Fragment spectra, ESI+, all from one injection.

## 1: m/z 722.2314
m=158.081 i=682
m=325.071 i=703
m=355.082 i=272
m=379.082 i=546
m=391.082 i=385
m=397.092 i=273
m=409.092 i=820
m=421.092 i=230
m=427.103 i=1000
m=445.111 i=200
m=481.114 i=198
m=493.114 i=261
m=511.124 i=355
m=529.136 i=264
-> Likely formula C33H39NO17 ([M+H]+, ion C33H40NO17+). RT 116 s.
Fragment ions: m/z 158.081 C7H12NO3+; m/z 325.071 C18H13O6+; m/z 355.082 C19H15O7+; m/z 379.082 C21H15O7+; m/z 391.082 C22H15O7+; m/z 397.092 C21H17O8+; m/z 409.092 C22H17O8+; m/z 421.092 C23H17O8+; m/z 427.103 C22H19O9+; m/z 481.114 C25H21O10+; m/z 511.124 C26H23O11+; m/z 529.136 C26H25O12+

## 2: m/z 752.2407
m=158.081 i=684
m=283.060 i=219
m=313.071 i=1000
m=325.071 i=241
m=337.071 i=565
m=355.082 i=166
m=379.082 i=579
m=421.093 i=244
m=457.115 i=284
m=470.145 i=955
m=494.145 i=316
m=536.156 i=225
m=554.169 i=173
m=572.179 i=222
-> Likely formula C34H41NO18 ([M+H]+, ion C34H42NO18+). RT 116 s.
Fragment ions: m/z 158.081 C7H12NO3+; m/z 283.060 C16H11O5+; m/z 313.071 C17H13O6+; m/z 325.071 C18H13O6+; m/z 337.071 C19H13O6+; m/z 355.082 C19H15O7+; m/z 379.082 C21H15O7+; m/z 421.093 C23H17O8+; m/z 457.115 C23H21O10+; m/z 470.145 C24H24NO9+; m/z 494.145 C26H24NO9+; m/z 554.169 C28H28NO11+; m/z 572.179 C28H30NO12+

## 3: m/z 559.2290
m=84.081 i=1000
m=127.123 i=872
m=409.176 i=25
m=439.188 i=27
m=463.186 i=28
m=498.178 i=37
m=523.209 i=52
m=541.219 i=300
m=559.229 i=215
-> Ion formula probably C28H35N2O10+. Another ion of the same compound would help confirm this. RT 116 s.
Fragment ions: m/z 84.081 C5H10N+; m/z 127.123 C7H15N2+; m/z 523.209 C28H31N2O8+ loss of 2 H2O; m/z 541.219 C28H33N2O9+ loss of H2O; m/z 559.229 C28H35N2O10+ (precursor)

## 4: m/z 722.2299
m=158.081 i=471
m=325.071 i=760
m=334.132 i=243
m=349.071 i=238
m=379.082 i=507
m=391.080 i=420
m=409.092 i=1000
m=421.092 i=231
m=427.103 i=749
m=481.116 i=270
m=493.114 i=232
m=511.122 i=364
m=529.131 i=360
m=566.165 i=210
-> Likely formula C33H39NO17 ([M+H]+, ion C33H40NO17+). RT 180 s.
Fragment ions: m/z 158.081 C7H12NO3+; m/z 325.071 C18H13O6+; m/z 349.071 C20H13O6+; m/z 379.082 C21H15O7+; m/z 391.080 C22H15O7+; m/z 409.092 C22H17O8+; m/z 421.092 C23H17O8+; m/z 427.103 C22H19O9+; m/z 481.116 C25H21O10+; m/z 511.122 C26H23O11+; m/z 566.165 C26H30O14+•

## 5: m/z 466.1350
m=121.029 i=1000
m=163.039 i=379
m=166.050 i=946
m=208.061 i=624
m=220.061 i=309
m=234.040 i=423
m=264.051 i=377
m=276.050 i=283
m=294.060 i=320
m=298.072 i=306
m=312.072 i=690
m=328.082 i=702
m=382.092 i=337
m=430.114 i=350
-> Ion formula probably C21H24NO11+. RT 193 s.
Fragment ions: m/z 121.029 C7H5O2+; m/z 163.039 C9H7O3+; m/z 166.050 C8H8NO3+; m/z 208.061 C10H10NO4+; m/z 220.061 C11H10NO4+; m/z 234.040 C11H8NO5+; m/z 264.051 C12H10NO6+; m/z 276.050 C13H10NO6+; m/z 294.060 C13H12NO7+; m/z 298.072 C16H12NO5+; m/z 312.072 C13H14NO8+; m/z 328.082 C17H14NO6+; m/z 382.092 C20H16NO7+ loss of CH8O4; m/z 430.114 C21H20NO9+ loss of 2 H2O

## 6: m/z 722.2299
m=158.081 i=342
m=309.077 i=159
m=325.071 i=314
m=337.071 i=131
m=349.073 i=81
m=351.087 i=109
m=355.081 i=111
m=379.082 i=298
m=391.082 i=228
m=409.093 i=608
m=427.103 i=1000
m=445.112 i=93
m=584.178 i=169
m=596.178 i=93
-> Likely formula C33H39NO17 ([M+H]+, ion C33H40NO17+). RT 202 s.
Fragment ions: m/z 158.081 C7H12NO3+; m/z 309.077 C18H13O5+; m/z 325.071 C18H13O6+; m/z 337.071 C19H13O6+; m/z 351.087 C20H15O6+; m/z 355.081 C19H15O7+; m/z 379.082 C21H15O7+; m/z 391.082 C22H15O7+; m/z 409.093 C22H17O8+; m/z 427.103 C22H19O9+; m/z 445.112 C22H21O10+; m/z 584.178 C29H30NO12+; m/z 596.178 C30H30NO12+

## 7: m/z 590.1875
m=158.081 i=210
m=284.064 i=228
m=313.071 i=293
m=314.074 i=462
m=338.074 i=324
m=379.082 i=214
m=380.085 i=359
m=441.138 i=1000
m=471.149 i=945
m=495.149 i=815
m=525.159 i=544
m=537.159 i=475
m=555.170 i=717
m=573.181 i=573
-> Ion formula probably C28H32NO13+. RT 216 s.
Fragment ions: m/z 158.081 C7H12NO3+; m/z 313.071 C17H13O6+; m/z 379.082 C21H15O7+; m/z 441.138 C20H25O11+; m/z 471.149 C21H27O12+; m/z 495.149 C23H27O12+ loss of C5H5NO; m/z 525.159 C24H29O13+ loss of C4H3N; m/z 537.159 C25H29O13+ loss of C3H3N

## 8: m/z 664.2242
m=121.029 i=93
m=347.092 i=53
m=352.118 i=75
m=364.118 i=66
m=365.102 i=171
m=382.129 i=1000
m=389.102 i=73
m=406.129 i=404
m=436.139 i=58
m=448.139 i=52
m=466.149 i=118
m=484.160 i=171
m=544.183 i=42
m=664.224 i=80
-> Losses from the precursor: C6H12O6 to 484.160. RT 217 s.

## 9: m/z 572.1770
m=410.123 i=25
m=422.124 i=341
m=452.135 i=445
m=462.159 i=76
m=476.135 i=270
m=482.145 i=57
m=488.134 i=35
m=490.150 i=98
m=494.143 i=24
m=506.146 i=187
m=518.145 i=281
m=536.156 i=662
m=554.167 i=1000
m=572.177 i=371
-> Ion formula probably C28H30NO12+. RT 253 s.
Fragment ions: m/z 422.124 C23H20NO7+; m/z 452.135 C24H22NO8+; m/z 476.135 C26H22NO8+ loss of C2H8O4; m/z 482.145 C25H24NO9+ loss of C3H6O3; m/z 490.150 C27H24NO8+ loss of CH6O4; m/z 506.146 C27H24NO9+ loss of CH6O3; m/z 518.145 C28H24NO9+ loss of 3 H2O; m/z 536.156 C28H26NO10+ loss of 2 H2O; m/z 554.167 C28H28NO11+ loss of H2O; m/z 572.177 C28H30NO12+ (precursor)

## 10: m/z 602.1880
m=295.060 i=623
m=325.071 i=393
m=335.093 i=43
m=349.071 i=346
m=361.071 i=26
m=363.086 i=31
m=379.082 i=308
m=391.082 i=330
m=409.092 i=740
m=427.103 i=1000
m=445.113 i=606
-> Candidate ion formulas, none certain: C29H32NO13+ 0.68. Under C29H32NO13+: fragments: 445.113 C22H21O10+, 427.103 C22H19O9+, 409.092 C22H17O8+, 391.082 C22H15O7+, 379.082 C21H15O7+, 349.071 C20H13O6+, 335.093 C20H15O5+, 325.071 C18H13O6+, 295.060 C17H11O5+. RT 254 s.

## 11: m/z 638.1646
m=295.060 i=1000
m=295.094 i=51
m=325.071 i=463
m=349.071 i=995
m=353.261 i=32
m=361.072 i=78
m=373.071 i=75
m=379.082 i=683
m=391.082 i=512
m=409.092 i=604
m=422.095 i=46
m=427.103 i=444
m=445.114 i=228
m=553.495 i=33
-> Candidate ion formulas, none certain: C35H28NO11+ 0.30; C27H32N3O13S+ 0.10. RT 257 s.

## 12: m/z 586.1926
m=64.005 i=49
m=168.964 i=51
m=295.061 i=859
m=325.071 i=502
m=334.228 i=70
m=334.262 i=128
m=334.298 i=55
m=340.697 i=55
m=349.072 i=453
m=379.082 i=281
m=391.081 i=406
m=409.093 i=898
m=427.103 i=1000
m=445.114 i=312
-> Ion formula probably C29H32NO12+. Another ion of the same compound would help confirm this. RT 265 s.
Fragment ions: m/z 295.061 C17H11O5+; m/z 325.071 C18H13O6+; m/z 349.072 C20H13O6+; m/z 379.082 C21H15O7+; m/z 391.081 C22H15O7+; m/z 409.093 C22H17O8+; m/z 427.103 C22H19O9+; m/z 445.114 C22H21O10+

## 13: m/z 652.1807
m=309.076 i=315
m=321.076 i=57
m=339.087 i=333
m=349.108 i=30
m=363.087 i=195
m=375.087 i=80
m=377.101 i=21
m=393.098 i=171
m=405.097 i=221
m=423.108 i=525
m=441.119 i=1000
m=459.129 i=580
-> Candidate ion formulas, none certain: C36H30NO11+ 0.49. RT 272 s.

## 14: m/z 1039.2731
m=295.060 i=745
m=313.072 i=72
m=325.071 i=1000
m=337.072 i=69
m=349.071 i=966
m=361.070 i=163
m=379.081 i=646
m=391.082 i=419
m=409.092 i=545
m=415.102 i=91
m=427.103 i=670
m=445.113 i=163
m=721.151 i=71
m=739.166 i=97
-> Likely formula C49H50O25 ([M+H]+, ion C49H51O25+). Class: Flavonoids. RT 282 s.
Fragment ions: m/z 295.060 C17H11O5+; m/z 313.072 C17H13O6+; m/z 325.071 C18H13O6+; m/z 337.072 C19H13O6+; m/z 349.071 C20H13O6+; m/z 361.070 C21H13O6+; m/z 379.081 C21H15O7+; m/z 391.082 C22H15O7+; m/z 409.092 C22H17O8+; m/z 415.102 C21H19O9+; m/z 427.103 C22H19O9+; m/z 445.113 C22H21O10+; m/z 739.166 C39H31O15+

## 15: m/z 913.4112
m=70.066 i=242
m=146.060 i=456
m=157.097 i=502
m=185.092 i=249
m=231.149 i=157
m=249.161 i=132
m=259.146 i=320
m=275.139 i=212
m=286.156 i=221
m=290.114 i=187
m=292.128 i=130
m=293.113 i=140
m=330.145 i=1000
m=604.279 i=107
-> Fragments with one fitting formula: 70.066 C4H8N+. RT 286 s.

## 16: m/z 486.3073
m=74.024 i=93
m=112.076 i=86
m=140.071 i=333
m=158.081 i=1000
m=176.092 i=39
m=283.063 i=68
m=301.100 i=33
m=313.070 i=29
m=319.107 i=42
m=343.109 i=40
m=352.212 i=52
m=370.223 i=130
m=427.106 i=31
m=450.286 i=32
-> Candidate ion formulas, none certain: C25H44NO8+ 0.83. If right, neutral C25H43NO8, [M+H]+. Under C25H44NO8+: assigned ions: 370.223 C19H32NO6+, 352.212 C19H30NO5+, 158.081 C7H12NO3+, 140.071 C7H10NO2+, 112.076 C6H10NO+, 74.024 C2H4NO2+. RT 300 s.

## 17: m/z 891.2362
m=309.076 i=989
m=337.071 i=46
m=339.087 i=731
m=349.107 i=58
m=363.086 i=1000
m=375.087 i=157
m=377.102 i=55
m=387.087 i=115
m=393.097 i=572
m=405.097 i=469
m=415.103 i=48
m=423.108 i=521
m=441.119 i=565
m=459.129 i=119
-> Ion formula probably C44H43O20+. RT 300 s.
Fragment ions: m/z 309.076 C18H13O5+; m/z 337.071 C19H13O6+; m/z 339.087 C19H15O6+; m/z 349.107 C21H17O5+; m/z 363.086 C21H15O6+; m/z 375.087 C22H15O6+; m/z 377.102 C22H17O6+; m/z 387.087 C23H15O6+; m/z 393.097 C22H17O7+; m/z 405.097 C23H17O7+; m/z 415.103 C21H19O9+; m/z 423.108 C23H19O8+; m/z 441.119 C23H21O9+; m/z 459.129 C23H23O10+

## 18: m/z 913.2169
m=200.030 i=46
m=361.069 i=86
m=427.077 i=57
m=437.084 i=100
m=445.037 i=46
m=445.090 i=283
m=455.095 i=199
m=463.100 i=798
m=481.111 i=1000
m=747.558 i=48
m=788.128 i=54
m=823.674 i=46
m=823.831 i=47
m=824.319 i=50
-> Likely formula C44H42O20 ([M+Na]+, ion C44H42NaO20+). Another ion of the same compound would help confirm this. RT 300 s.
Fragment ions: m/z 437.084 C21H18NaO9+

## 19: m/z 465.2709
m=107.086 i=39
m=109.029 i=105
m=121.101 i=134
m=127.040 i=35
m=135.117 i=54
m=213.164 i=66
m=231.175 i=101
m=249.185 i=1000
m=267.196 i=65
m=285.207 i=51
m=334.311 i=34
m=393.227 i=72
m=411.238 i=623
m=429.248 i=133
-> Candidate ion formulas, none certain: C22H41O10+ 0.48. Losses from the precursor: 3 H2O to 411.238. Fragments with one fitting formula: 135.117 C10H15+, 121.101 C9H13+, 109.029 C6H5O2+. RT 309 s.

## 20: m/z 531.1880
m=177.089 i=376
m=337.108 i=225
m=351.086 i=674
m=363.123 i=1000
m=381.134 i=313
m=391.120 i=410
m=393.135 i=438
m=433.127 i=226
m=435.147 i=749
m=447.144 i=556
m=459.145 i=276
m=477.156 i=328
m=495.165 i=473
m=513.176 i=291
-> Ion formula probably C27H31O11+. This scan alone may not settle the call. RT 316 s.
Fragment ions: m/z 337.108 C20H17O5+; m/z 351.086 C20H15O6+; m/z 363.123 C22H19O5+; m/z 381.134 C22H21O6+; m/z 393.135 C23H21O6+; m/z 433.127 C25H21O7+ loss of C2H10O4; m/z 447.144 C26H23O7+ loss of CH8O4; m/z 459.145 C27H23O7+ loss of H8O4; m/z 477.156 C27H25O8+ loss of 3 H2O; m/z 495.165 C27H27O9+ loss of 2 H2O; m/z 513.176 C27H29O10+ loss of H2O

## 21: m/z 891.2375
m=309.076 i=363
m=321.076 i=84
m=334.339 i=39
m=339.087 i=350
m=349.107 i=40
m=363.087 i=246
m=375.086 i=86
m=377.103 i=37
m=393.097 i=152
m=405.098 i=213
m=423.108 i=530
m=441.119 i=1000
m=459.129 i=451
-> Ion formula probably C44H43O20+. RT 322 s.
Fragment ions: m/z 309.076 C18H13O5+; m/z 321.076 C19H13O5+; m/z 339.087 C19H15O6+; m/z 349.107 C21H17O5+; m/z 363.087 C21H15O6+; m/z 375.086 C22H15O6+; m/z 393.097 C22H17O7+; m/z 405.098 C23H17O7+; m/z 423.108 C23H19O8+; m/z 441.119 C23H21O9+; m/z 459.129 C23H23O10+

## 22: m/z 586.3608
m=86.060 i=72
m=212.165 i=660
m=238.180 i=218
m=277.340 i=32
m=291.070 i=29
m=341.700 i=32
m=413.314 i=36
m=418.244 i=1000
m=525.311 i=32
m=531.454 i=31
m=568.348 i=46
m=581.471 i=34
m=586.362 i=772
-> Candidate ion formulas, none certain: C30H52NO10+ 0.43. Fragments with one fitting formula: 86.060 C4H8NO+. RT 323 s.

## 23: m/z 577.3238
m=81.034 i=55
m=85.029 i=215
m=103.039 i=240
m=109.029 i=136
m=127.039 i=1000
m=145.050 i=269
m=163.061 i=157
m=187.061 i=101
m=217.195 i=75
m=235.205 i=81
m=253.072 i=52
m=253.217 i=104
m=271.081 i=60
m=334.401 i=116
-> Losses from the precursor: C12H20O10 to 253.217. Fragments with one fitting formula: 127.039 C6H7O3+, 109.029 C6H5O2+, 103.039 C4H7O3+, 85.029 C4H5O2+, 81.034 C5H5O+. RT 347 s.

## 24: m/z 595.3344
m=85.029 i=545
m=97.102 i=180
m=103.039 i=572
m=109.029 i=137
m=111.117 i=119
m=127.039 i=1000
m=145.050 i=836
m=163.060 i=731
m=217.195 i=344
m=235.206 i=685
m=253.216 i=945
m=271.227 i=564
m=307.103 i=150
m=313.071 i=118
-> Ion formula probably C28H51O13+. RT 347 s.
Fragment ions: m/z 85.029 C4H5O2+; m/z 97.102 C7H13+; m/z 103.039 C4H7O3+; m/z 109.029 C6H5O2+; m/z 111.117 C8H15+; m/z 127.039 C6H7O3+; m/z 145.050 C6H9O4+; m/z 163.060 C6H11O5+; m/z 217.195 C16H25+; m/z 235.206 C16H27O+; m/z 253.216 C16H29O2+; m/z 271.227 C16H31O3+; m/z 307.103 C12H19O9+; m/z 313.071 C17H13O6+

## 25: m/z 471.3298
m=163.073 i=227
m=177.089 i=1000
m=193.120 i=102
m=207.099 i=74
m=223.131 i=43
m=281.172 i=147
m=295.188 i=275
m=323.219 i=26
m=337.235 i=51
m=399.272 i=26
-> Candidate ion formulas, none certain: C24H48NaO7+ 0.42. RT 474 s.

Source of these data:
Organism: Passiflora incarnata
Instrument: Orbitrap Fusion
Material: leaf
Setting: botanical garden, adult live plants
Project: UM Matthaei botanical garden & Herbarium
Tags: Plant peptides
